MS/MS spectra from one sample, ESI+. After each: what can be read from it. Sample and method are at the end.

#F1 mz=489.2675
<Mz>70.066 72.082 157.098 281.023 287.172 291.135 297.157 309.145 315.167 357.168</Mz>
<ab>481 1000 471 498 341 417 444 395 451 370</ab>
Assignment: By mass alone: 157.098 C7H13N2O2+, 72.082 C4H10N+, 70.066 C4H8N+. Possible markers: 70.066 (proline immonium). It comes off at 5.8 min.

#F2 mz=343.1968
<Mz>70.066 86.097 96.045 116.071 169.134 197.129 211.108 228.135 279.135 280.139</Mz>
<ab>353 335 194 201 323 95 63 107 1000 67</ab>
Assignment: Ion formula probably C15H27N4O5+. It comes off at 5.8 min.
Assigned peaks: m/z 70.066 C4H8N+; m/z 86.097 C5H12N+; m/z 96.045 C5H6NO+; m/z 116.071 C5H10NO2+; m/z 169.134 C9H17N2O+; m/z 197.129 C10H17N2O2+; m/z 211.108 C10H15N2O3+; m/z 228.135 C10H18N3O3+; m/z 279.135 C14H19N2O4+ (loss of CH8N2O)

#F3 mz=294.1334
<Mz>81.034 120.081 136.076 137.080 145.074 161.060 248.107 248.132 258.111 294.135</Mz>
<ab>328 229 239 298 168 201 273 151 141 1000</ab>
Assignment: Ion formula probably C15H20NO5+. It comes off at 5.8 min.
Assigned peaks: m/z 81.034 C5H5O+; m/z 120.081 C8H10N+; m/z 136.076 C8H10NO+; m/z 161.060 C10H9O2+; m/z 294.135 precursor

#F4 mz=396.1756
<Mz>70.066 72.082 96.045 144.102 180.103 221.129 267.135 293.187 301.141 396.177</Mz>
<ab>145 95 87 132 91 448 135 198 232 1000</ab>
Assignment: Mass differences fit C5H7NO3 to 267.135. Candidate ion formulas, none certain: C18H26N3O7+ (92% of fragment height). The first would be C18H25N3O7 as [M+H]+. Under C18H26N3O7+: fragments: 301.141 C13H21N2O6+, 293.187 C16H25N2O3+, 267.135 C13H19N2O4+, 221.129 C12H17N2O2+, 180.103 C10H14NO2+, 144.102 C7H14NO2+, 96.045 C5H6NO+, 72.082 C4H10N+, 70.066 C4H8N+. It comes off at 5.8 min.

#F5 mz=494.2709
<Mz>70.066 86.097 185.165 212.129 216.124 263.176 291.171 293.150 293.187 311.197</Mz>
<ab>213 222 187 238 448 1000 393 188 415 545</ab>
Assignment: By mass alone: 86.097 C5H12N+, 70.066 C4H8N+. Possible markers: 86.097 (leucine or isoleucine immonium), 70.066 (proline immonium). It comes off at 5.9 min.

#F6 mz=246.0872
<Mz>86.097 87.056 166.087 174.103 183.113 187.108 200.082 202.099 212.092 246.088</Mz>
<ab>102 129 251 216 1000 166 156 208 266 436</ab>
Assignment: Mass differences fit CO2 to 202.099, CH2O2 to 200.082. By mass alone: 174.103 C10H12N3+, 87.056 C3H7N2O+. It comes off at 5.8 min.

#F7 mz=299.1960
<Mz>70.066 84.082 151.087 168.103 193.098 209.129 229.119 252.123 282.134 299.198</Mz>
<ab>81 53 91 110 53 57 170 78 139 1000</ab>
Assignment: By mass alone: 151.087 C8H11N2O+, 84.082 C5H10N+, 70.066 C4H8N+. Possible markers: 84.082 (lysine or pipecolate immonium), 70.066 (proline immonium). It comes off at 5.8 min.

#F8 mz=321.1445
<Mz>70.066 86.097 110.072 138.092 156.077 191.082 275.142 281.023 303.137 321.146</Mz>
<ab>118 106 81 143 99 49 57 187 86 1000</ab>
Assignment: Ion formula probably C16H21N2O5+. It comes off at 5.8 min.
Assigned peaks: m/z 70.066 C4H8N+; m/z 86.097 C5H12N+; m/z 138.092 C8H12NO+; m/z 191.082 C10H11N2O2+; m/z 321.146 precursor

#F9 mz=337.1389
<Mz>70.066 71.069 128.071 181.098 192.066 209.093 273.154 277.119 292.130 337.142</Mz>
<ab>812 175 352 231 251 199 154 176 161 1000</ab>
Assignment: Ion formula probably C16H21N2O6+. It comes off at 5.8 min.
Assigned peaks: m/z 70.066 C4H8N+; m/z 128.071 C6H10NO2+; m/z 181.098 C9H13N2O2+; m/z 192.066 C10H10NO3+; m/z 209.093 C10H13N2O3+; m/z 277.119 C14H17N2O4+ (loss of C2H4O2); m/z 337.142 precursor
Structure candidates for C16H20N2O6 [M+H]+, most likely first: 0.13 CC(C)(C)OC(=O)N1CCCC1C(=O)Oc1ccc([N+](=O)[O-])cc1; 0.87 something else

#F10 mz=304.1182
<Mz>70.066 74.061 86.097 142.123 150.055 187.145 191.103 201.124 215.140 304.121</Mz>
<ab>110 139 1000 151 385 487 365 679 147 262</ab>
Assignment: By mass alone: 86.097 C5H12N+, 74.061 C3H8NO+, 70.066 C4H8N+. Possible markers: 86.097 (leucine or isoleucine immonium). It comes off at 5.8 min.

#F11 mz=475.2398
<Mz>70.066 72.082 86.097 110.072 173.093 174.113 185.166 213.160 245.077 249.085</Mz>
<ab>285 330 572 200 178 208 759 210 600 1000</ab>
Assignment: By mass alone: 174.113 C8H16NO3+, 173.093 C7H13N2O3+, 110.072 C5H8N3+, 86.097 C5H12N+, 72.082 C4H10N+, 70.066 C4H8N+. Possible markers: 110.072 (histidine immonium), 86.097 (leucine or isoleucine immonium), 70.066 (proline immonium). It comes off at 5.8 min.

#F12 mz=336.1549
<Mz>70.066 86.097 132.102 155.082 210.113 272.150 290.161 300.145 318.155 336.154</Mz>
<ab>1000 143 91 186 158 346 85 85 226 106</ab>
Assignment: [M+H]+ of C16H21N3O5; a weak lead is Pro-Gly-Tyr, O=C(CNC(=O)C1CCCN1)NC(Cc1ccc(O)cc1)C(=O)O or something close to it. Class: Polypeptides. It comes off at 5.8 min.
Assigned peaks: m/z 70.066 C4H8N+; m/z 86.097 C5H12N+; m/z 132.102 C6H14NO2+; m/z 155.082 C7H11N2O2+; m/z 210.113 C11H16NO3+; m/z 336.154 precursor
Structure candidates for C16H21N3O5 [M+H]+, most likely first: 0.37 Pro-Gly-Tyr, O=C(CNC(=O)C1CCCN1)NC(Cc1ccc(O)cc1)C(=O)O; 0.63 something else

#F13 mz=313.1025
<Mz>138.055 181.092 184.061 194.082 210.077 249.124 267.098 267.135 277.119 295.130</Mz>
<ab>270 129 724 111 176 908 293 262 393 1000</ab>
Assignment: Ion C13H17N2O7+, likely [M+H]+ of C13H16N2O7; structure open. It comes off at 5.8 min.

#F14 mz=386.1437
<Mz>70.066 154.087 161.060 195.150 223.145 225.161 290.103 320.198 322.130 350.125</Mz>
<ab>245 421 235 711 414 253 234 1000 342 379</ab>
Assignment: Mass differences fit 2 H2O to 350.125, CH2O2 + H2O to 322.130. By mass alone: 154.087 C8H12NO2+, 70.066 C4H8N+. Possible markers: 70.066 (proline immonium). It comes off at 5.8 min.

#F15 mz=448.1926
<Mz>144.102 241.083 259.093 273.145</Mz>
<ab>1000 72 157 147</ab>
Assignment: Ion formula probably C18H30N3O10+. It comes off at 5.8 min.
Assigned peaks: m/z 144.102 C7H14NO2+; m/z 241.083 C10H13N2O5+; m/z 259.093 C10H15N2O6+; m/z 273.145 C12H21N2O5+

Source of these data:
Source given for the study: cereal vinegar sediment (food)
Acquired on: Q Exactive HF-X
Preparation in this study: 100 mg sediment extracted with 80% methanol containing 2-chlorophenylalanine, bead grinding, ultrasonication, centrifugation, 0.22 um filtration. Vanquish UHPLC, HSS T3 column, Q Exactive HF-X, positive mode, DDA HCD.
Extract: 80% methanol
Method: positive mode, HSS T3, Q Exactive HF-X
Material: cereal vinegar sediment
Dataset: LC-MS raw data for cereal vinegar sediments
